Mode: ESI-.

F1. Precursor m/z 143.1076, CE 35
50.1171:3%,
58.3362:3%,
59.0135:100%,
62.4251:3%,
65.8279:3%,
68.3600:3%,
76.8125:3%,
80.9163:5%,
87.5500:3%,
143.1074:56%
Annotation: Ion C8H15O2-, likely [M-H]- of C8H16O2; structure open. RT 20.4 min.
Peak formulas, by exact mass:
- m/z 59.0135 C2H3O2- (C6H12 lost)
- m/z 143.1074 C8H15O2- precursor
Possible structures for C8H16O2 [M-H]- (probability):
- 27% octanoate, CCCCCCCC(=O)O
- 6% Hexyl acetate, CCCCCCOC(C)=O
- 67% something else

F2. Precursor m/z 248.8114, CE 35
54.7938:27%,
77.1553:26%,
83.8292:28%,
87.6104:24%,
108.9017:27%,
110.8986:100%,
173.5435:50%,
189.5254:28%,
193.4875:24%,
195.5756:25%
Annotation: Likely inorganic or metal-containing ion. This scan alone may not settle the call. RT 20.7 min.

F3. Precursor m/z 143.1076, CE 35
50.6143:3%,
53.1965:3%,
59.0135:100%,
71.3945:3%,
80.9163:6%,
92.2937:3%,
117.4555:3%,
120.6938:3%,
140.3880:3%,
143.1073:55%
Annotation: Ion C8H15O2-, likely [M-H]- of C8H16O2; structure open. RT 20.7 min.
Peak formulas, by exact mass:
- m/z 59.0135 C2H3O2- (C6H12 lost)
- m/z 143.1073 C8H15O2- precursor
Possible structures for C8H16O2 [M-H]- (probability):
- 27% octanoate, CCCCCCCC(=O)O
- 6% Hexyl acetate, CCCCCCOC(C)=O
- 67% something else

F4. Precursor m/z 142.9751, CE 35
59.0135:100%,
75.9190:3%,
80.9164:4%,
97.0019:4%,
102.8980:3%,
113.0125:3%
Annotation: Tentative composition C2H4ClO5-. Another ion of the same compound would help confirm this. The spectrum may be mixed. RT 20.5 min.

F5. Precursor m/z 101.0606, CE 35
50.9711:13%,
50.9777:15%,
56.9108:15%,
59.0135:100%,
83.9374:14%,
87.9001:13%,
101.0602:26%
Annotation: Tentative composition C5H9O2-. This scan alone may not settle the call. RT 20.7 min.
Peak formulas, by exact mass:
- m/z 59.0135 C2H3O2- (C3H6 lost)
- m/z 101.0602 C5H9O2- precursor
Possible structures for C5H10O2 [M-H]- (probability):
- 16% Propyl acetate, CCCOC(C)=O
- 13% isovalerate, CC(C)CC(=O)O
- 10% Isopropyl acetate, CC(=O)OC(C)C
- 3% pent-4-ene-2,2-diol, C=CCC(C)(O)O
- 58% something else

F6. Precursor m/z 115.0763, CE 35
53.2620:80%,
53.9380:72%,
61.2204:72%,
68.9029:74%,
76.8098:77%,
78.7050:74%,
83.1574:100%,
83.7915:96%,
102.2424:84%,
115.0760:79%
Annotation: Tentative composition C6H11O2-. This scan alone may not settle the call. Some main peaks are unassigned, so the spectrum may be mixed. The spectrum may be mixed. RT 20.4 min.

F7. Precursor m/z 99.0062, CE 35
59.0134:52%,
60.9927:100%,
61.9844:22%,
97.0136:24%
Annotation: Reads as salt cluster ion (C2H4O3Na-). This scan alone may not settle the call. The spectrum may be mixed. RT 20.5 min.

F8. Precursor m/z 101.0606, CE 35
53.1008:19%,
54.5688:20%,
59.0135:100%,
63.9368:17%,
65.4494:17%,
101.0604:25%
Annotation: Ion C5H9O2-, likely [M-H]- of C5H10O2; structure open. This scan alone may not settle the call. RT 20.4 min.
Peak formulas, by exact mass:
- m/z 59.0135 C2H3O2- (C3H6 lost)
- m/z 101.0604 C5H9O2- precursor

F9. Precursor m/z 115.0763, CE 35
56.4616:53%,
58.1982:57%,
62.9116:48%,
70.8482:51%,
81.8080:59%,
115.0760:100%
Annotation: Composition C6H11O2-; not identified further. This scan alone may not settle the call. Some main peaks are unassigned, so the spectrum may be mixed. The spectrum may be mixed. RT 20.6 min.

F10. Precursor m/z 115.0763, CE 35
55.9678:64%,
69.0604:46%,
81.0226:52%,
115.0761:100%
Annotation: Tentative composition C6H11O2-. This scan alone may not settle the call. Some main peaks are unassigned, so the spectrum may be mixed. The spectrum may be mixed. RT 20.5 min.

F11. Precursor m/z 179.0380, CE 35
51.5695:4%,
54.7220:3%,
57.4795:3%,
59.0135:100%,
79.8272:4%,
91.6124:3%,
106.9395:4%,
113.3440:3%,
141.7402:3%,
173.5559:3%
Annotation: Tentative composition C6H11O4S-. RT 20.4 min.
Peak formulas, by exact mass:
- m/z 59.0135 C2H3O2-

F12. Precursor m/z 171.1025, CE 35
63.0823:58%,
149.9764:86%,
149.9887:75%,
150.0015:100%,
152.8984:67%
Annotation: Tentative composition C9H15O3-. This scan alone may not settle the call. Some main peaks are unassigned, so the spectrum may be mixed. RT 20.5 min.

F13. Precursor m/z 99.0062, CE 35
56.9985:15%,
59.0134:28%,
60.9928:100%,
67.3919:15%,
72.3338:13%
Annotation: Reads as salt cluster ion (C2H4O3Na-). This scan alone may not settle the call. The spectrum may be mixed. RT 20.6 min.

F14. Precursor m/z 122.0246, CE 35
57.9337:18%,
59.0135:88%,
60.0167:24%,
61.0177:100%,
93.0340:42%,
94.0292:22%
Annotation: Ion C6H4NO2-, likely [M-H]- of C6H5NO2; structure open. RT 20.5 min.

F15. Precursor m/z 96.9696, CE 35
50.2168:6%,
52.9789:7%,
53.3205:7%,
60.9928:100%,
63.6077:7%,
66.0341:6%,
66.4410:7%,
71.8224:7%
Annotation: Tentative composition CH2ClO3-. This scan alone may not settle the call. RT 20.6 min.
Peak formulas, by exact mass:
- m/z 52.9789 H2ClO- (CO2 lost)
- m/z 60.9928 CHO3- (HCl lost)
Possible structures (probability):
- 20% Carbonic acid, O=C(O)O as [M+Cl]-
- 9% chloromethanetriol, OC(O)(O)Cl as [M-H]-
- 71% something else

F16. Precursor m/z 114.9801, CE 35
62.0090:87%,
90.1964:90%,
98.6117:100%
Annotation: Tentative composition CH4ClO4-. Another ion of the same compound would help confirm this. Some main peaks are unassigned, so the spectrum may be mixed. The spectrum may be mixed. RT 20.5 min.

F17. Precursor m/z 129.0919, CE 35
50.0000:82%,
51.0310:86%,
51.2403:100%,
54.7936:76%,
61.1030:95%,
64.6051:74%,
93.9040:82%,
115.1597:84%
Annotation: Tentative composition C7H13O2-. This scan alone may not settle the call. Some main peaks are unassigned, so the spectrum may be mixed. RT 20.7 min.

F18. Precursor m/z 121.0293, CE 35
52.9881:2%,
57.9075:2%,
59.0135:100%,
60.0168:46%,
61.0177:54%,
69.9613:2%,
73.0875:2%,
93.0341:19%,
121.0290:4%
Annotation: Ion C7H5O2-, likely [M-H]- of C7H6O2; structure open. RT 20.6 min.

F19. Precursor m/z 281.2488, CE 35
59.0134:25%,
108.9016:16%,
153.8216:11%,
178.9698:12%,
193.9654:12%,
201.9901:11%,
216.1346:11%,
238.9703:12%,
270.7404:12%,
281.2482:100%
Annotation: Tentative composition C18H33O2-. This scan alone may not settle the call. Some main peaks are unassigned, so the spectrum may be mixed. RT 20.5 min.

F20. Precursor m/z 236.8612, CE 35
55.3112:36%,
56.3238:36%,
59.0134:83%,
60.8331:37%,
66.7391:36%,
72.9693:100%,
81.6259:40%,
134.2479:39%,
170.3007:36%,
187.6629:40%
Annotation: Likely inorganic or metal-containing ion. This scan alone may not settle the call. RT 20.4 min.

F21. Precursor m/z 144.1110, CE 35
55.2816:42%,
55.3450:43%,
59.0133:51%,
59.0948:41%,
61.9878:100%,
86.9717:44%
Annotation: Tentative composition C8H15O2-. The selected precursor is its M+1 isotope peak. RT 20.4 min.

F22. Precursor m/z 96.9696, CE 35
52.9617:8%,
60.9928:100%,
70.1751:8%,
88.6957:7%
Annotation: Tentative composition CH2ClO3-. This scan alone may not settle the call. RT 20.4 min.
Peak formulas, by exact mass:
- m/z 60.9928 CHO3- (HCl lost)
Possible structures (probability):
- 15% chloromethanetriol, OC(O)(O)Cl as [M-H]-
- 14% Carbonic acid, O=C(O)O as [M+Cl]-
- 71% something else

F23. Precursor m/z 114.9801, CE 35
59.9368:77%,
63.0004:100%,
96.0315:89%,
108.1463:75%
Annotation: Tentative composition CH4ClO4-. Another ion of the same compound would help confirm this. Some main peaks are unassigned, so the spectrum may be mixed. The spectrum may be mixed. RT 20.6 min.

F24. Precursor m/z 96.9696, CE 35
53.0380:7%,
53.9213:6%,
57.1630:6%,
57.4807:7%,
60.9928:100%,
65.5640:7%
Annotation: Ion CH2ClO3-, likely [M-H]- of CH3ClO3; structure open. This scan alone may not settle the call. RT 20.7 min.
Peak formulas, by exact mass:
- m/z 60.9928 CHO3- (HCl lost)
Possible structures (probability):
- 28% chloromethanetriol, OC(O)(O)Cl as [M-H]-
- 11% Carbonic acid, O=C(O)O as [M+Cl]-
- 61% something else

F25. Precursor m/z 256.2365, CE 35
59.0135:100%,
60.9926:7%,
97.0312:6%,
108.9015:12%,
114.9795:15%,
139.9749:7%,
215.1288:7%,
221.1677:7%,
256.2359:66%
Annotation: Composition C16H31O2-; not identified further. The selected precursor is its M+1 isotope peak. RT 20.6 min.

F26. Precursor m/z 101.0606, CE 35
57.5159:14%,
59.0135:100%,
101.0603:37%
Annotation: Ion C5H9O2-, likely [M-H]- of C5H10O2; structure open. This scan alone may not settle the call. RT 20.5 min.
Peak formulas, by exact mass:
- m/z 59.0135 C2H3O2- (C3H6 lost)
- m/z 101.0603 C5H9O2- precursor
Possible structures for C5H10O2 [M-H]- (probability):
- 14% Propyl acetate, CCCOC(C)=O
- 7% Isopropyl acetate, CC(=O)OC(C)C
- 4% Methyl butyrate, CCCC(=O)OC
- 4% Tetrahydrofurfuryl alcohol, OCC1CCCO1
- 71% something else

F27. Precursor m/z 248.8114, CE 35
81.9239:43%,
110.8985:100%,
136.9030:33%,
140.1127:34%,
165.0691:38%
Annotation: Likely inorganic or metal-containing ion. RT 20.6 min.

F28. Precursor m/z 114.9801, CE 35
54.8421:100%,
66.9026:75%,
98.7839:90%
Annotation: Tentative composition CH4ClO4-. Another ion of the same compound would help confirm this. Some main peaks are unassigned, so the spectrum may be mixed. The spectrum may be mixed. RT 20.4 min.

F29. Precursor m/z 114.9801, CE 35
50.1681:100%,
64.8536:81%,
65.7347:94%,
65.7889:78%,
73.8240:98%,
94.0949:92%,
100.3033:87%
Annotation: Tentative composition CH4ClO4-. Another ion of the same compound would help confirm this. Some main peaks are unassigned, so the spectrum may be mixed. The spectrum may be mixed. RT 20.7 min.

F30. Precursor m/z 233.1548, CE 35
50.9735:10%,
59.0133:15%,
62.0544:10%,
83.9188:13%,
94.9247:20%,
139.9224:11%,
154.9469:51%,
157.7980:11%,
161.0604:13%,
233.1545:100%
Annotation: Tentative composition C15H21O2-. Some main peaks are unassigned, so the spectrum may be mixed. RT 20.4 min.

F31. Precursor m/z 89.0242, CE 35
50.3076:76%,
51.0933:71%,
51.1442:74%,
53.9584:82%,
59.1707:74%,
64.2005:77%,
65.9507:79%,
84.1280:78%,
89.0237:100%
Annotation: Composition C3H5O3-; not identified further. May be an in-source fragment. Some main peaks are unassigned, so the spectrum may be mixed. RT 20.4 min.

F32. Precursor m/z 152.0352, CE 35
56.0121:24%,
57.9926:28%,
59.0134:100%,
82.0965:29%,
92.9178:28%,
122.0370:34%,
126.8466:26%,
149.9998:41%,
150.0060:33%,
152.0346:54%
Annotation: Ion C7H6NO3-, likely [M-H]- of C7H7NO3; structure open. RT 20.6 min.

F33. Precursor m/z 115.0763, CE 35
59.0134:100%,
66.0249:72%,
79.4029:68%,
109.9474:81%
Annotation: Tentative composition C6H11O2-. Some main peaks are unassigned, so the spectrum may be mixed. The spectrum may be mixed. RT 20.7 min.

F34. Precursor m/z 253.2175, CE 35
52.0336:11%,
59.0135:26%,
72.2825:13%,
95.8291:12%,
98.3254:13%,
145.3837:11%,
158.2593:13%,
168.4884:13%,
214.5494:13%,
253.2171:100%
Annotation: Tentative composition C16H29O2-. This scan alone may not settle the call. Some main peaks are unassigned, so the spectrum may be mixed. RT 20.5 min.

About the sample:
Source: Vibrio cholerae
Instrument: Thermo Fusion Orbitrap
Method: hilic neg
Material: bacterial cells
Strain: N16961 background
Sample: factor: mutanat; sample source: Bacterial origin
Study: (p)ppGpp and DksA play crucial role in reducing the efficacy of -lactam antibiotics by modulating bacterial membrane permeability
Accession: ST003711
